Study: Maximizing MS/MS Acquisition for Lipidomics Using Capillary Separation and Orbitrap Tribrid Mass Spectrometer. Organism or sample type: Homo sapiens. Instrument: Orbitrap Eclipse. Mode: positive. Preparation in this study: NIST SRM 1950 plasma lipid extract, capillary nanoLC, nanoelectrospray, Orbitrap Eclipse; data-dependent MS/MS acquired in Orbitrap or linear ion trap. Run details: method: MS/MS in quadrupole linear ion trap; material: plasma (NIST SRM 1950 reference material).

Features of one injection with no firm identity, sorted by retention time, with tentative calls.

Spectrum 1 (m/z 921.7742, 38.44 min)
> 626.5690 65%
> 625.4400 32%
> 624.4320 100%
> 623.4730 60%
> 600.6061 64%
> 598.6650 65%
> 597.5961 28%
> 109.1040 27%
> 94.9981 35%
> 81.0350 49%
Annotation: Best ion formula, uncertain: C59H102NO6+. The selected precursor is its M+1 isotope peak.

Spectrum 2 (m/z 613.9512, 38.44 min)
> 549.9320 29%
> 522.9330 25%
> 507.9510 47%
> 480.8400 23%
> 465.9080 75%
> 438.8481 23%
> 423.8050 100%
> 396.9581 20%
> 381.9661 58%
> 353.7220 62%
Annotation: Likely inorganic or metal-containing ion.

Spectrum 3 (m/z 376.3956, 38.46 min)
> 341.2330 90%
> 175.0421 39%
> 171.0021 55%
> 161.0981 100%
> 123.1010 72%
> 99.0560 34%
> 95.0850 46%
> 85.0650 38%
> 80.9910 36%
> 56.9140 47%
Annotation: No annotation.

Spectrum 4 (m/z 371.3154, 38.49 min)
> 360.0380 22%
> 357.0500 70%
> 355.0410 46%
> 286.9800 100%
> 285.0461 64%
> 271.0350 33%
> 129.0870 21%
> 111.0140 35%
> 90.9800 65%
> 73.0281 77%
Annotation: Best ion formula, uncertain: C22H43O4+. Much of the strong signal is not assigned to this ion.

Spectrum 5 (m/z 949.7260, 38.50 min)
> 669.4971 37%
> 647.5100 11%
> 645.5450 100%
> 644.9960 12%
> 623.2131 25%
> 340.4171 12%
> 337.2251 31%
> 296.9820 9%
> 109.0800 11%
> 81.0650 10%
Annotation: Best ion formula, uncertain: C61H98NaO6+. Another ion of the same compound would help confirm this.

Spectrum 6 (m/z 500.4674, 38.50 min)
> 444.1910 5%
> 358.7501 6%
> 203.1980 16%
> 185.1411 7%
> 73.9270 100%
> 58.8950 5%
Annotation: Best ion formula, uncertain: C30H62NO4+. Much of the strong signal is not assigned to this ion.

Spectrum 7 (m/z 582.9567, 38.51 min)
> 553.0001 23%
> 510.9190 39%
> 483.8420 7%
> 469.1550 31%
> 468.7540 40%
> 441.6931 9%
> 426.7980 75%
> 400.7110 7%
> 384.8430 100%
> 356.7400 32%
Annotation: Likely inorganic or metal-containing ion.

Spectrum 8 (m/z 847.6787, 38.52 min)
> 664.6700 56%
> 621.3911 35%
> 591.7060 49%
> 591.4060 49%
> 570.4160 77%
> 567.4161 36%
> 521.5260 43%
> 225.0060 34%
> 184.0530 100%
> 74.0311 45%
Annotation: Best ion formula, uncertain: C53H92NaO6+. Another ion of the same compound would help confirm this.

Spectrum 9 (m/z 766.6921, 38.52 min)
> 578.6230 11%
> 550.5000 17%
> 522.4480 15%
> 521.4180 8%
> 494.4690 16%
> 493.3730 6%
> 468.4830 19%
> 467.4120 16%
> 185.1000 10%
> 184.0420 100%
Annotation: Best ion formula, uncertain: C47H92NO6+. Much of the strong signal is not assigned to this ion.

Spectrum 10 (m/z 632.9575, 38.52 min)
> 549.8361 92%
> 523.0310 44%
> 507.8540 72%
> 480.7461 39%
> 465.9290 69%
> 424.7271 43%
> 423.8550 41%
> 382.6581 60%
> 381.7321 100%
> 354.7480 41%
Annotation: Likely inorganic or metal-containing ion.

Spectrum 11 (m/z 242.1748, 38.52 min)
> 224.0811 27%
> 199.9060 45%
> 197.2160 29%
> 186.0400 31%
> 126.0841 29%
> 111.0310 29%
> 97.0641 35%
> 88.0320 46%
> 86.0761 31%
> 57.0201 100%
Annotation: Best ion formula, uncertain: C13H24NO3+.

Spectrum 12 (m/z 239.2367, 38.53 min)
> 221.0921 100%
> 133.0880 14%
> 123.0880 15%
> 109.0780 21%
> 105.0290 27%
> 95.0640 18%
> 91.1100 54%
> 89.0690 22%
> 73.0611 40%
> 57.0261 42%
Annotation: Unassigned.

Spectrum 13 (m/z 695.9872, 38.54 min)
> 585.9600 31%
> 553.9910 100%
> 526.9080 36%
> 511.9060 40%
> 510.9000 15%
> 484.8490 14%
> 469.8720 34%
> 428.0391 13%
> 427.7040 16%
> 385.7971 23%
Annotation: Likely inorganic or metal-containing ion.

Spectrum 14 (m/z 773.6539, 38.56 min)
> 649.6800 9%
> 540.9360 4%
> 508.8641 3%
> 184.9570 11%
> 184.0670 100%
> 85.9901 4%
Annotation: Best ion formula, uncertain: C44H90N2O6P+. Much of the strong signal is not assigned to this ion.

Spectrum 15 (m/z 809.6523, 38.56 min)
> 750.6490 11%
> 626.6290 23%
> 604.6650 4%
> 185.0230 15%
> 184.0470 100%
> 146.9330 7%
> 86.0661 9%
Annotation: Best ion formula, uncertain: C47H90N2O6P+. A better scan would help confirm this.

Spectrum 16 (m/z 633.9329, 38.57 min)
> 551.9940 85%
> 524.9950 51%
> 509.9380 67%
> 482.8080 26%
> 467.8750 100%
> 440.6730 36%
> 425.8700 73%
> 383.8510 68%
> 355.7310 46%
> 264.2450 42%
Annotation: Likely inorganic or metal-containing ion.

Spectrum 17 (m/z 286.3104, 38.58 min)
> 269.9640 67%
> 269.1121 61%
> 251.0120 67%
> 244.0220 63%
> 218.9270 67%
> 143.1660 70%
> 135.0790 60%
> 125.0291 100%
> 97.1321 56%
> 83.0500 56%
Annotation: Best ion formula, uncertain: C18H40NO+. Much of the strong signal is not assigned to this ion.

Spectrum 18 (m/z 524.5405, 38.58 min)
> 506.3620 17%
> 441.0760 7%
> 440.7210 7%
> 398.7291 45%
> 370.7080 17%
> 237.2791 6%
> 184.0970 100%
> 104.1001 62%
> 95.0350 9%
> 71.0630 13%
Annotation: No confident match or formula.

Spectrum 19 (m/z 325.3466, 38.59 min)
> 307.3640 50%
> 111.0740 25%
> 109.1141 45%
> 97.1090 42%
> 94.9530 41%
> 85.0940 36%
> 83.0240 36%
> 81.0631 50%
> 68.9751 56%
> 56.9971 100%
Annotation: Unassigned.

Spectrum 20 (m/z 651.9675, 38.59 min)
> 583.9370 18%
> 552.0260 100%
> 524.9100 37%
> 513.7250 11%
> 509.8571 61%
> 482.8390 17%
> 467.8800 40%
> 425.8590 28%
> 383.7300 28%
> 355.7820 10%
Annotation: Likely inorganic or metal-containing ion.

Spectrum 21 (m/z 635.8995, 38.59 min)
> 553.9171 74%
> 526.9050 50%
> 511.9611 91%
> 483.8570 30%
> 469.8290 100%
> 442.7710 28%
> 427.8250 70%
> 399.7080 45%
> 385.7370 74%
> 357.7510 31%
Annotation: Likely inorganic or metal-containing ion.

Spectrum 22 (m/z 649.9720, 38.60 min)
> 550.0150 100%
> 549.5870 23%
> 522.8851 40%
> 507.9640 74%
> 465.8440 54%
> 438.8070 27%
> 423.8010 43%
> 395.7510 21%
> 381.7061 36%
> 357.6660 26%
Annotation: Likely inorganic or metal-containing ion.

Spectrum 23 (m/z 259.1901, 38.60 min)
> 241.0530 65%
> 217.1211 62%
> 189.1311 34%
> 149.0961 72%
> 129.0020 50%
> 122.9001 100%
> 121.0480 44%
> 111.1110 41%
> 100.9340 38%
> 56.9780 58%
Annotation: Unknown.

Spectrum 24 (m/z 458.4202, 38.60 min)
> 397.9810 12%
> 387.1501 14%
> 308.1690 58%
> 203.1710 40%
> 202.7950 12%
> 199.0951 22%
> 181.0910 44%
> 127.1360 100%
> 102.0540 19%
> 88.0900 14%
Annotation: Best ion formula, uncertain: C27H56NO4+. Much of the strong signal is not assigned to this ion.

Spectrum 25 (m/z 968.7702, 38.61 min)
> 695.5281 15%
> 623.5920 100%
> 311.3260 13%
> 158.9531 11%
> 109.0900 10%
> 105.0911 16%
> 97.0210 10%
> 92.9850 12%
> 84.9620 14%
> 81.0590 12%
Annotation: Best ion formula, uncertain: C63H102NO6+.

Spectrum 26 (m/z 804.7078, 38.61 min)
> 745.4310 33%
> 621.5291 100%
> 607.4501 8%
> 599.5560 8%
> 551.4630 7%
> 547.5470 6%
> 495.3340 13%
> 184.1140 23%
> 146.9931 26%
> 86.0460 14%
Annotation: Best ion formula, uncertain: C50H94NO6+.

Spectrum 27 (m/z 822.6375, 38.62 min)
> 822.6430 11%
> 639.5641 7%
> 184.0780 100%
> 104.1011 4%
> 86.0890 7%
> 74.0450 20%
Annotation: Composition C48H89NO7P+; not identified further. Much of the strong signal is not assigned to this ion.

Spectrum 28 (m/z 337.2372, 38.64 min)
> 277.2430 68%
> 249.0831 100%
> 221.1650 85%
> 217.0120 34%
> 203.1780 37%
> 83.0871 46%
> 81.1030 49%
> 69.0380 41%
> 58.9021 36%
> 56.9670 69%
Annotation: Best ion formula, uncertain: C20H33O4+. Much of the strong signal is not assigned to this ion.

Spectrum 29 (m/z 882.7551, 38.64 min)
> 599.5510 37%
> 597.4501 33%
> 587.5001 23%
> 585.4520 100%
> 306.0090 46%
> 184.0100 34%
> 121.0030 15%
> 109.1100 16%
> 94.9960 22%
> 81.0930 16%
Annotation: Best ion formula, uncertain: C56H100NO6+.

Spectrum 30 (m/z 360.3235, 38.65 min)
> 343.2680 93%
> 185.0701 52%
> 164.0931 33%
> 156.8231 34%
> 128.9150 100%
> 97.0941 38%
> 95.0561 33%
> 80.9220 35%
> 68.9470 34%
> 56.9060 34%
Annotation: No confident match or formula.
